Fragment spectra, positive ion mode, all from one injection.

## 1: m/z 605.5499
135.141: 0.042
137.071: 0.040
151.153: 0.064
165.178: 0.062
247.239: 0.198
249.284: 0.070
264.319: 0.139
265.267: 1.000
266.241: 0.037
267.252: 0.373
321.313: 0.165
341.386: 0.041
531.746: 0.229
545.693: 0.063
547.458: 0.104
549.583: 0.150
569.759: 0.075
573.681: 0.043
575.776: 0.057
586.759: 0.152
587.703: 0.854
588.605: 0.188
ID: Best ion formula, uncertain: C39H73O4+. Retention time: 3312 s.

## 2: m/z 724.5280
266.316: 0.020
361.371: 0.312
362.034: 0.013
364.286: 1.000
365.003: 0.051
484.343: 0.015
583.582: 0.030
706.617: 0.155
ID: Ion formula C41H75NO7P+; adduct and structure open. Likely class: Glycerophospholipids. A better scan would help confirm this. (p = 0.98). Retention time: 3316 s.
Fragment ions: 364.286 = C22H38NO3+

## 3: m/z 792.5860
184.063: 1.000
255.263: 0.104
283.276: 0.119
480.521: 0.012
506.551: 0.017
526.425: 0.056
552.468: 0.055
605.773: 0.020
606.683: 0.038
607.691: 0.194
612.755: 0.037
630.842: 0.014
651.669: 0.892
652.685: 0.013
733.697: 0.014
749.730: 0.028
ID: Best ion formula, uncertain: C46H83NO7P+. A better scan would help confirm this. Much of the strong signal is not assigned to this ion. Retention time: 3320 s.

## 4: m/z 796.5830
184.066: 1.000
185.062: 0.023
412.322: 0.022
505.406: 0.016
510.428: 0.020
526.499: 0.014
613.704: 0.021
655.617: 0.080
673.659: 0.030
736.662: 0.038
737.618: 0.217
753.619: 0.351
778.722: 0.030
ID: Ion formula C45H83NO8P+; adduct and structure open. A better scan would help confirm this. Retention time: 3326 s.

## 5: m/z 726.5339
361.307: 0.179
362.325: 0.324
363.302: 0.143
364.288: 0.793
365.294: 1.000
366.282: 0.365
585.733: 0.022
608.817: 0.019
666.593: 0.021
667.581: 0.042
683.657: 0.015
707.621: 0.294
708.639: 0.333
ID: Tentative formulas, best first: C41H78NO5P2+, score 0.12. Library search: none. Retention time: 3327 s.

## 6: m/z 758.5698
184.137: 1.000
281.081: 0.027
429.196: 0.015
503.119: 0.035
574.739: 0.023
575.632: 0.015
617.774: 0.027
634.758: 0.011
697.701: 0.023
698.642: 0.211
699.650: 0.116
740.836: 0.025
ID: Best ion formula, uncertain: C42H81NO8P+. Likely class: Glycerophospholipids. (p = 0.76). Retention time: 3348 s.

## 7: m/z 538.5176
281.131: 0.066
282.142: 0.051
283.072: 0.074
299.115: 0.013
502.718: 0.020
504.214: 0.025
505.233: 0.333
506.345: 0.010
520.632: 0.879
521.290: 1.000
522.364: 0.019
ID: Best ion formula, uncertain: C34H68NO3+. A better scan would help confirm this. Much of the strong signal is not assigned to this ion. Retention time: 3354 s.

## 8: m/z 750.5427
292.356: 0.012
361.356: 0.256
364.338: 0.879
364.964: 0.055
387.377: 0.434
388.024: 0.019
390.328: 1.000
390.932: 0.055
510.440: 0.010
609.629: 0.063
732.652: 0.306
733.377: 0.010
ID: Ion formula C43H77NO7P+; adduct and structure open. Likely class: Glycerophospholipids. A better scan would help confirm this. (p = 0.98). Retention time: 3356 s.

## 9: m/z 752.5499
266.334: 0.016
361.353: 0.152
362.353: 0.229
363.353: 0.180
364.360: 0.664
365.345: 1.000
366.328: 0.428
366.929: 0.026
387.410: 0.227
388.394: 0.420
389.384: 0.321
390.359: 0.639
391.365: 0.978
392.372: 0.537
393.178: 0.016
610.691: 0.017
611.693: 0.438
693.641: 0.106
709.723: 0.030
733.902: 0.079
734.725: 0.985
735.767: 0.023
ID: Best ion formula, uncertain: C43H77NO7P+. What was isolated is the M+2 isotope of that ion. Retention time: 3358 s.

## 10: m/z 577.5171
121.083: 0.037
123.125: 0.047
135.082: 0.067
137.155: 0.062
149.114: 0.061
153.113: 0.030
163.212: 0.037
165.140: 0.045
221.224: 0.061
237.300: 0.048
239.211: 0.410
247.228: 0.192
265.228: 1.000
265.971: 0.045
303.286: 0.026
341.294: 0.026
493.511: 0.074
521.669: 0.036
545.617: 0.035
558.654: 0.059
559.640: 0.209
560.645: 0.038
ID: Ion formula C37H69O4+; adduct and structure open. A better scan would help confirm this. Retention time: 3366 s.

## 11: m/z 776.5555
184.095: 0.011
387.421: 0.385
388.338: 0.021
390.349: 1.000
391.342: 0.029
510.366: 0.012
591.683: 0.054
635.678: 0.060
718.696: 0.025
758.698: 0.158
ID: Probably PE 40:5, C45H80NO8P, as [M+H-H2O]+. (p = 0.75). Retention time: 3367 s.

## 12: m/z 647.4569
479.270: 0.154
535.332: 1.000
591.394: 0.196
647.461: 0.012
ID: [M+H]+ of C42H63O3P; probably Irgafos 168, CC(C)(C)c1ccc(OP(Oc2ccc(C(C)(C)C)cc2C(C)(C)C)Oc2ccc(C(C)(C)C)cc2C(C)(C)C)c(C(C)(C)C)c1 or a near isomer. Likely class: Benzene and substituted derivatives. (p = 0.72). Retention time: 3368 s.
Fragment ions: 647.461 = C42H64O3P+ precursor; 591.394 = C38H56O3P+; 535.332 = C34H48O3P+; 479.270 = C30H40O3P+
Possible structures for C42H63O3P [M+H]+ (probability): Irgafos 168, CC(C)(C)c1ccc(OP(Oc2ccc(C(C)(C)C)cc2C(C)(C)C)Oc2ccc(C(C)(C)C)cc2C(C)(C)C)c(C(C)(C)C)c1, p=41%; not listed, p=59%

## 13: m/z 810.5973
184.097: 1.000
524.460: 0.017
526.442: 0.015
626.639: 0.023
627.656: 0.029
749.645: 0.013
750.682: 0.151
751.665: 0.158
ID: Likely formula C46H84NO8P ([M+H]+, ion C46H85NO8P+). Likely class: Glycerophospholipids. A better scan would help confirm this. (p = 0.82). Retention time: 3381 s.
Fragment ions: 184.097 = C9H14NO3+

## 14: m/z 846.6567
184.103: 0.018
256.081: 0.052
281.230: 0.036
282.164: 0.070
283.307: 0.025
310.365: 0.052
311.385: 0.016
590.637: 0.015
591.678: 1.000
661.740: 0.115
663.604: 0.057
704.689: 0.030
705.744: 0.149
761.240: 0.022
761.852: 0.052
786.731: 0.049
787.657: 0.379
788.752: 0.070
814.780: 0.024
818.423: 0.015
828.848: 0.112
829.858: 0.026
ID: Best ion formula, uncertain: C54H88NO6+. A better scan would help confirm this. Much of the strong signal is not assigned to this ion. Retention time: 3382 s.

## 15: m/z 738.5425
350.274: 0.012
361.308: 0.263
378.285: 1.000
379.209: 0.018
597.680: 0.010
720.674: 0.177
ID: Best ion formula, uncertain: C42H77NO7P+. Retention time: 3402 s.

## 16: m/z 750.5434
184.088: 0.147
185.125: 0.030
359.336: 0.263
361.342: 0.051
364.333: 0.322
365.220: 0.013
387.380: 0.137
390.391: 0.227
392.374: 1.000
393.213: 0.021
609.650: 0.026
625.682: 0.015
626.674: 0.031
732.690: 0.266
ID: Best ion formula, uncertain: C43H77NO7P+. A better scan would help confirm this. Much of the strong signal is not assigned to this ion. Retention time: 3419 s.

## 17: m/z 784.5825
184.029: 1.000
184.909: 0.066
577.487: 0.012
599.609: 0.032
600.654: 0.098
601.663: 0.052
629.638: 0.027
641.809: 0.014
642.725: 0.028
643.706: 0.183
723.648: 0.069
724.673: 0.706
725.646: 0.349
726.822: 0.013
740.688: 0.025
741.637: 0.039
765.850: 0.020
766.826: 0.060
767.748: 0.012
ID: Best ion formula, uncertain: C44H83NO8P+. A better scan would help confirm this. Much of the strong signal is not assigned to this ion. Retention time: 3432 s.

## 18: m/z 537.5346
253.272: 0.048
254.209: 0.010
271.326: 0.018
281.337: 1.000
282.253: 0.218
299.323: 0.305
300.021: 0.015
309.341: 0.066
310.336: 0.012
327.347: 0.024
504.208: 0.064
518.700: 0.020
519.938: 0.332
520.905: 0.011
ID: Ion formula C34H69N2O2+; adduct and structure open. A better scan would help confirm this. Much of the strong signal is not assigned to this ion. Retention time: 3436 s.

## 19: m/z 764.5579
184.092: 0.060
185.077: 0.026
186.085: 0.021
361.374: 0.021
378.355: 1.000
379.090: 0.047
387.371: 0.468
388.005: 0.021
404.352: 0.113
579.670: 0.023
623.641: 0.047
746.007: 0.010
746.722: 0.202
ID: Ion formula C44H79NO7P+; adduct and structure open. A better scan would help confirm this. Much of the strong signal is not assigned to this ion. Retention time: 3438 s.

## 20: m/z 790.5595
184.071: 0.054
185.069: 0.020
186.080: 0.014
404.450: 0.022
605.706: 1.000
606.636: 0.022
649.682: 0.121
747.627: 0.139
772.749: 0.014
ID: Best ion formula, uncertain: C42H81NO10P+. Much of the strong signal is not assigned to this ion. Retention time: 3451 s.

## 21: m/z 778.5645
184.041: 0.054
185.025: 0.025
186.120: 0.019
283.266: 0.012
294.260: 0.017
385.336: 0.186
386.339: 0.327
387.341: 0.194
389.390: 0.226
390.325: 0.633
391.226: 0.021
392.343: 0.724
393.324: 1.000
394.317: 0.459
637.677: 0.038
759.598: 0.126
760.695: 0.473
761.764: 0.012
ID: Best ion formula, uncertain: C45H79NO7P+. What was isolated is the M+2 isotope of that ion. (p = 0.55). Retention time: 3462 s.

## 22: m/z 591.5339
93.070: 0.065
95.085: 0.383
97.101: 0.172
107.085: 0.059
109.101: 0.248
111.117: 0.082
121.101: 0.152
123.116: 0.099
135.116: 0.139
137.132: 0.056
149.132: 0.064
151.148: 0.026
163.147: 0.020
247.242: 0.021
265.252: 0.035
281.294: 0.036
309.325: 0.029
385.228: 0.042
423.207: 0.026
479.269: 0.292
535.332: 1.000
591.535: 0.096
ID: Best ion formula, uncertain: C38H71O4+. Much of the strong signal is not assigned to this ion. Retention time: 3464 s.

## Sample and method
Organism or sample type: Homo sapiens
Mass spectrometer: LTQ Orbitrap Velos
Method: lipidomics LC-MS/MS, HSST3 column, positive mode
Treatment: icMERS-CoV infection
Material: primary lung fibroblasts
Time: 12 h
Project: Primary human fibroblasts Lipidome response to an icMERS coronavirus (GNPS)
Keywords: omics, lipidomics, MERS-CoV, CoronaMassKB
